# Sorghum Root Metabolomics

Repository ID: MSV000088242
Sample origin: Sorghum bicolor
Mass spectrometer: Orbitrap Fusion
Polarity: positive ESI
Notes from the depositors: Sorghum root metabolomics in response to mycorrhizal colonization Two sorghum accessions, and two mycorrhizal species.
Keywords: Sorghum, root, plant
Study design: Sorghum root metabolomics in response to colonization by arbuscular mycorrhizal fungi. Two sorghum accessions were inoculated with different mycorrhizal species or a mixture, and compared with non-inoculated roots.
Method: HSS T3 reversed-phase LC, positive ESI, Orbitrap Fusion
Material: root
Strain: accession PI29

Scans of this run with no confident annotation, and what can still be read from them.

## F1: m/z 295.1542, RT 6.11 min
85.0281; I=8 [C4H5O2+]
91.0540; I=10 [C7H7+]
93.0696; I=20 [C7H9+]
95.0489; I=18 [C6H7O+]
97.0646; I=10 [C6H9O+ (loss of C10H14O4)]
99.0438; I=8 [C5H7O2+ (loss of C11H16O3)]
109.0645; I=24 [C7H9O+ (loss of C9H14O4)]
119.0490; I=6 [C8H7O+ (loss of C8H16O4)]
121.0645; I=7 [C8H9O+ (loss of C8H14O4)]
125.0229; I=13 [C6H5O3+ (loss of C10H18O2)]
135.0803; I=39 [C9H11O+ (loss of C7H12O4)]
136.0757; I=6
137.0596; I=31 [C8H9O2+ (loss of C8H14O3)]
139.0752; I=7 [C8H11O2+ (loss of C8H12O3)]
150.0773; I=100
155.0704; I=51 [C8H11O3+ (loss of C8H12O2)]
163.0755; I=7 [C10H11O2+ (loss of C6H12O3)]
181.0860; I=7 [C10H13O3+ (loss of C6H10O2)]
Interpretation: C16H23O5+; most likely C16H22O5 as [M+H]+. No structure assigned.

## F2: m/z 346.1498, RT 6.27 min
81.0334; I=6 [C5H5O+]
85.0280; I=91 [C4H5O2+]
97.0280; I=35 [C5H5O2+]
99.0436; I=9 [C5H7O2+]
107.0487; I=100 [C7H7O+]
109.0281; I=12 [C6H5O2+]
121.0641; I=7 [C8H9O+]
127.0385; I=33 [C6H7O3+]
145.0490; I=20 [C6H9O4+]
148.8674; I=5
149.0590; I=8 [C9H9O2+ (loss of C6H15NO6)]
158.2066; I=4
173.0595; I=15 [C11H9O2+ (loss of C4H15NO6)]
215.0709; I=8
299.2430; I=4
Interpretation: [M+NH4]+ of C15H20O8; a weak lead is O=C(O)CCc1ccc(OC2OC(CO)C(O)C(O)C2O)cc1 or something close to it.
Candidates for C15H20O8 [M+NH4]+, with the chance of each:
  O=C(O)CCc1ccc(OC2OC(CO)C(O)C(O)C2O)cc1 57%
  COC(=O)Cc1ccc(OC2OC(CO)C(O)C(O)C2O)cc1 11%
  Dihydromelilotoside, O=C(O)CCc1ccccc1OC1OC(CO)C(O)C(O)C1O 4%
  something else 28%

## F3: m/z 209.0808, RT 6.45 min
89.0065; I=3
95.0488; I=4
107.0487; I=100 [C7H7O+ (loss of C4H6O3)]
194.0209; I=6
203.9380; I=12
Interpretation: C11H13O4+; most likely C11H12O4 as [M+H]+. No structure assigned.

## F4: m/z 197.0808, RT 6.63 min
91.0541; I=5 [C7H7+ (loss of C3H6O4)]
91.0605; I=2
109.0624; I=2
110.0360; I=3
119.0487; I=2
141.0544; I=12 [C7H9O3+ (loss of C3H4O)]
149.0595; I=3
151.0388; I=100 [C8H7O3+ (loss of C2H6O)]
151.0506; I=15
180.0293; I=5
Interpretation: [M+H]+ of C10H12O4; best candidate, uncertain: beta-Hydroxypropiovanillone, COc1cc(C(=O)CCO)ccc1O.
Candidates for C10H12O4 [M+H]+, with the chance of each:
  beta-Hydroxypropiovanillone, COc1cc(C(=O)CCO)ccc1O 67%
  Ethyl vanillate, CCOC(=O)c1ccc(O)c(OC)c1 4%
  something else 29%

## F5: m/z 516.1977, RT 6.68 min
108.0803; I=23 [C7H10N+]
150.0546; I=30 [C8H8NO2+]
152.0702; I=33 [C8H10NO2+]
163.0862; I=23 [C9H11N2O+]
207.0760; I=20 [C10H11N2O3+]
225.0860; I=17 [C10H13N2O4+]
249.1021; I=30 [C16H13N2O+]
263.1176; I=37 [C17H15N2O+]
275.1177; I=100 [C18H15N2O+]
281.1283; I=74 [C17H17N2O2+]
292.1442; I=67 [C18H18N3O+]
293.1286; I=22 [C18H17N2O2+]
310.1554; I=30 [C20H22O3+•]
314.1233; I=30 [C14H20NO7+]
343.1503; I=24
387.1398; I=50 [C16H23N2O9+ (loss of C9H7N)]
443.1815; I=43
455.1817; I=22
Interpretation: C25H30N3O9+; most likely C25H29N3O9 as [M+H]+. No structure assigned.
Candidates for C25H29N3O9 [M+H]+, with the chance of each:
  Cc1ncc(COC2OC(CO)C(O)C(O)C2O)c(C2NC(C(=O)O)Cc3c2[nH]c2ccccc32)c1O (in silico) 21%
  something else 79%

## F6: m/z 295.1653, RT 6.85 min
84.0441; I=8 [C4H6NO+]
91.0536; I=11 [C7H7+]
119.0488; I=15 [C8H7O+ (loss of C7H16N2O3)]
120.0803; I=46 [C8H10N+ (loss of C7H13NO4)]
136.0752; I=100 [C8H10NO+ (loss of C7H13NO3)]
139.8984; I=5
139.9106; I=5
180.9780; I=5
183.0161; I=5
186.0905; I=5 [C12H12NO+ (loss of C3H11NO3)]
242.1974; I=5
Interpretation: [M+H]+ of C15H22N2O4; probably H-Tyr-Leu-OH, CC(C)CC(NC(=O)C(N)Cc1ccc(O)cc1)C(=O)O or a near isomer.
Candidates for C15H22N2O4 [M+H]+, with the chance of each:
  H-Tyr-Ile-OH, CCC(C)C(NC(=O)C(N)Cc1ccc(O)cc1)C(=O)O 14%
  H-Tyr-Leu-OH, CC(C)CC(NC(=O)C(N)Cc1ccc(O)cc1)C(=O)O 13%
  something else 73%

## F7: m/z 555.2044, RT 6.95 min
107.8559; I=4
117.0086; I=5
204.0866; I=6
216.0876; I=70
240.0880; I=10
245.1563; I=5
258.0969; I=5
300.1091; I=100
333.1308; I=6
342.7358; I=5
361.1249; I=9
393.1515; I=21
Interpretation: Precursor loses C6H10O5 to 393.1515.

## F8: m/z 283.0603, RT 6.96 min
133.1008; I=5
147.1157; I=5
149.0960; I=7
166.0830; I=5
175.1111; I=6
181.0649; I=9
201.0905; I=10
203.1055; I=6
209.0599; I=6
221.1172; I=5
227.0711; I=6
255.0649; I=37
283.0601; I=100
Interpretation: C16H11O5+; most likely C16H10O5 as [M+H]+. No structure assigned.

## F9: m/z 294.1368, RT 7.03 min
83.9783; I=5
119.0486; I=15 [C8H7O+ (loss of C7H14ClN3)]
135.1519; I=5
136.0752; I=100 [C8H10NO+ (loss of C7H11ClN2)]
214.0675; I=5
246.0596; I=6
Interpretation: Tentative composition C15H21ClN3O+.

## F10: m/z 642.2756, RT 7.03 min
93.0329; I=9 [C6H5O+]
121.0641; I=6 [C8H9O+]
125.0597; I=7 [C7H9O2+]
137.0600; I=8 [C8H9O2+]
149.0593; I=42 [C9H9O2+]
151.0751; I=9 [C9H11O2+]
153.0907; I=12 [C9H13O2+]
161.0599; I=8 [C10H9O2+]
175.0743; I=6 [C11H11O2+]
177.0543; I=46 [C10H9O3+]
179.0697; I=15 [C10H11O3+]
181.0856; I=46 [C10H13O3+]
187.0742; I=6 [C12H11O2+]
209.0804; I=100 [C11H13O4+]
392.2388; I=6
430.1939; I=6
492.3067; I=7
596.1306; I=6
Interpretation: C30H44NO14+; most likely C30H40O14 as [M+NH4]+. No structure assigned.

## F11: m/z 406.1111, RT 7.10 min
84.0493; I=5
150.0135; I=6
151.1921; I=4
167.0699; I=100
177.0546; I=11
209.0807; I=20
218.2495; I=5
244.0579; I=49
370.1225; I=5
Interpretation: Precursor loses C6H10O5 to 244.0579. Candidate ion formulas, none certain: C17H21NNaO9+ (69% of fragment height); C12H25NO12P+ (69% of fragment height). If right, neutral C17H21NO9, [M+Na]+. If C17H21NNaO9+: fragments: 244.0579 C11H11NNaO4+, 209.0807 C11H13O4+, 177.0546 C10H9O3+, 167.0699 C9H11O3+.

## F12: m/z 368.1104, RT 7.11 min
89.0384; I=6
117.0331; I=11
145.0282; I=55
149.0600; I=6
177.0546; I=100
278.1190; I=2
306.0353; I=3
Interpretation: By mass alone: 89.0384 C7H5+. Candidate ion formulas, none certain: C13H23NO9P+ (89% of fragment height).

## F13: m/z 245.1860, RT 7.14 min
86.0960; I=100 [C5H12N+ (loss of C7H13NO3)]
97.8728; I=6
115.1256; I=6
181.0728; I=5
218.1428; I=6
Interpretation: C12H25N2O3+; most likely C12H24N2O3 as [M+H]+. No structure assigned.
Candidates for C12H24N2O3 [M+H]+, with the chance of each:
  Leucylleucine, CC(C)CC(N)C(=O)NC(CC(C)C)C(=O)O 30%
  something else 70%

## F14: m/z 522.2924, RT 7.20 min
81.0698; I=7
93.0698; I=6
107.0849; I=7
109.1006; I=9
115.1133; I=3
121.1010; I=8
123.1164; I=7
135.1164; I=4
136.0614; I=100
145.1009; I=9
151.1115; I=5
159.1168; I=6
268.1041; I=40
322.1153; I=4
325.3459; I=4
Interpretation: By mass alone: 159.1168 C12H15+, 145.1009 C11H13+, 136.0614 C5H6N5+, 123.1164 C9H15+, 121.1010 C9H13+, 109.1006 C8H13+, 107.0849 C8H11+, 93.0698 C7H9+, 81.0698 C6H9+. Possible markers: 136.0614 (protonated adenine). Candidate ion formulas, none certain: C25H40N5O7+ (92% of fragment height).

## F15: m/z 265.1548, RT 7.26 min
120.0803; I=100 [C8H10N+ (loss of C6H11NO3)]
135.0117; I=6
145.0647; I=8 [C10H9O+ (loss of C4H12N2O2)]
166.0858; I=16 [C9H12NO2+ (loss of C5H9NO)]
190.0605; I=5
217.0854; I=5
Interpretation: C14H21N2O3+; most likely C14H20N2O3 as [M+H]+. No structure assigned.
Candidates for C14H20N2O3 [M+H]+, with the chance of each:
  Valylphenylalanine, CC(C)C(N)C(=O)NC(Cc1ccccc1)C(=O)O 20%
  something else 80%

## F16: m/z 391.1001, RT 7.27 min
136.0616; I=6
145.0280; I=31 [C9H5O2+]
177.0543; I=100 [C10H9O3+]
197.0414; I=7 [C7H10NaO5+ (loss of C10H10O4)]
199.0360; I=21 [C10H8NaO3+ (loss of C7H12O6)]
207.9638; I=4
215.0524; I=30 [C7H12NaO6+ (loss of C10H8O3)]
296.0735; I=4
301.7813; I=4
311.3689; I=4
385.8491; I=4
Interpretation: [M+Na]+ of C17H20O9; best candidate, uncertain: 3-O-Feruloylquinic acid, COc1cc(C=CC(=O)OC2CC(O)(C(=O)O)CC(O)C2O)ccc1O.
Candidates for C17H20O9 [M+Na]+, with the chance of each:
  3-O-Feruloylquinic acid, COc1cc(C=CC(=O)OC2CC(O)(C(=O)O)CC(O)C2O)ccc1O 70%
  4-Feruloylquinic acid, COc1cc(C=CC(=O)OC2C(O)CC(O)(C(=O)O)CC2O)ccc1O 9%
  something else 21%

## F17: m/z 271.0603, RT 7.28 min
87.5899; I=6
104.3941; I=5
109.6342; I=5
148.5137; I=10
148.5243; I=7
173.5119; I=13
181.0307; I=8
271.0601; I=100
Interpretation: Composition C15H11O5+; not identified further. This scan alone may not settle the call.

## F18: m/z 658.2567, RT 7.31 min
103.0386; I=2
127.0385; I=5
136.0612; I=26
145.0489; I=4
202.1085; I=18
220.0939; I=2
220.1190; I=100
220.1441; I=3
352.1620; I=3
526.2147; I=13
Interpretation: By mass alone: 136.0612 C5H6N5+. Possible markers: 136.0612 (protonated adenine). Candidate ion formulas, none certain: C27H40N5O14+ (87% of fragment height).

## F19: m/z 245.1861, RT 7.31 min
85.0279; I=100 [C4H5O2+ (loss of C8H20N2O)]
86.0957; I=14 [C5H12N+ (loss of C7H13NO3)]
87.0993; I=5
107.6022; I=5
166.3572; I=5
173.5108; I=29
Interpretation: C12H25N2O3+; most likely C12H24N2O3 as [M+H]+. No structure assigned.

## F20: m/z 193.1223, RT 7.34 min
105.0695; I=5 [C8H9+ (loss of C4H8O2)]
106.0726; I=8
107.0488; I=18 [C7H7O+ (loss of C5H10O)]
134.1042; I=14
135.0437; I=100 [C8H7O2+ (loss of C4H10)]
Interpretation: C12H17O2+; most likely C12H16O2 as [M+H]+. No structure assigned.
Candidates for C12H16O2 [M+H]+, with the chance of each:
  Benzyl isovalerate, CC(C)CC(=O)OCc1ccccc1 14%
  something else 86%

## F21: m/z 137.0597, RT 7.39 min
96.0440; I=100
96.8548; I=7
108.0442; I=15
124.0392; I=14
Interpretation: C8H9O2+; most likely C8H8O2 as [M+H]+. No structure assigned. Much of the strong signal is not assigned to this ion.

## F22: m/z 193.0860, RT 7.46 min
107.0487; I=33 [C7H7O+ (loss of C4H6O2)]
120.7966; I=5
134.0675; I=8
135.0437; I=100 [C8H7O2+ (loss of C3H6O)]
148.5174; I=12
148.5282; I=8
173.5135; I=12
Interpretation: C11H13O3+; most likely C11H12O3 as [M+H]+. No structure assigned.
Candidates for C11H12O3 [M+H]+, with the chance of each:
  Piperonyl acetone, CC(=O)CCc1ccc2c(c1)OCO2 34%
  Helional, CC(C=O)Cc1ccc2c(c1)OCO2 6%
  something else 60%

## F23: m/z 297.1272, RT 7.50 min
120.0803; I=100 [C8H10N+ (loss of C6H11NO3S)]
155.0701; I=13 [C8H11O3+ (loss of C6H10N2S)]
185.1013; I=7
Interpretation: C14H21N2O3S+; most likely C14H20N2O3S as [M+H]+. No structure assigned. This scan alone may not settle the call.
Candidates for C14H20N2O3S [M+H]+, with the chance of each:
  H-Phe-Met-OH, CSCCC(NC(=O)C(N)Cc1ccccc1)C(=O)O 29%
  something else 71%

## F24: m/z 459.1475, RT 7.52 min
121.8307; I=1
122.1098; I=1
209.7700; I=2
315.1052; I=15
346.0739; I=2
351.7572; I=1
357.1159; I=9
397.1469; I=51 [C17H26NaO9+ (loss of CH2O3)]
399.1261; I=29 [C16H24NaO10+ (loss of C2H4O2)]
434.0175; I=2
441.1376; I=7
459.1471; I=100 [C18H28NaO12+ precursor]
Interpretation: C18H28NaO12+; most likely C18H28O12 as [M+Na]+. No structure assigned.

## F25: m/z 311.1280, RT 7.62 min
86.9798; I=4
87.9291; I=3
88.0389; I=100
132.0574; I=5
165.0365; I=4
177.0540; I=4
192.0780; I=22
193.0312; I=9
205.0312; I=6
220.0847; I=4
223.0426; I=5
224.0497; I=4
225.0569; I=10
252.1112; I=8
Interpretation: Composition C19H19O4+; not identified further. This scan alone may not settle the call. Much of the strong signal is not assigned to this ion.
